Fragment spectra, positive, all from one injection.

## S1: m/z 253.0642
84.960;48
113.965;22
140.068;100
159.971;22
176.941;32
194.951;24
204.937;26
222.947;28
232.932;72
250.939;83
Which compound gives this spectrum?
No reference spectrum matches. Formula: undetermined. It comes off at 3.2 min.

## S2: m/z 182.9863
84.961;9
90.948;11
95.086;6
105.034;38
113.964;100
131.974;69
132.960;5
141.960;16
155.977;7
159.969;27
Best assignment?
Reads as inorganic or metal-containing ion. It comes off at 4.4 min.

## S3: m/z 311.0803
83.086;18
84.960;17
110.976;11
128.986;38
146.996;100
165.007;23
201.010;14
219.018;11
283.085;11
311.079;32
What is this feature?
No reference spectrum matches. Tentative formulas, best first: C12H15N4O4S+ 0.35. Mass differences fit CO to 283.085. By mass alone: 83.086 C6H11+. It comes off at 5.2 min.

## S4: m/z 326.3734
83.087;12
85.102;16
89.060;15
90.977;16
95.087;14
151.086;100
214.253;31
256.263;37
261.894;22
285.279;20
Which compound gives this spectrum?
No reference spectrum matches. Formula: undetermined. By mass alone: 95.087 C7H11+, 89.060 C4H9O2+, 85.102 C6H13+, 83.087 C6H11+. It comes off at 8.9 min.

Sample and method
Species: Homo sapiens
MS platform: Q Exactive
Preparation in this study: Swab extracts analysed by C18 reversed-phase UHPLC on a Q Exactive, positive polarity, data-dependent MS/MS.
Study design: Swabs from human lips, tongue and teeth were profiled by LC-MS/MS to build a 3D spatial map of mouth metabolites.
Material: mouth swab
Method: C18 RP-UHPLC, Q Exactive, positive mode
Data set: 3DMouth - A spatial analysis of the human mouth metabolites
Tags: Human, Swab, Mouth, Teeth
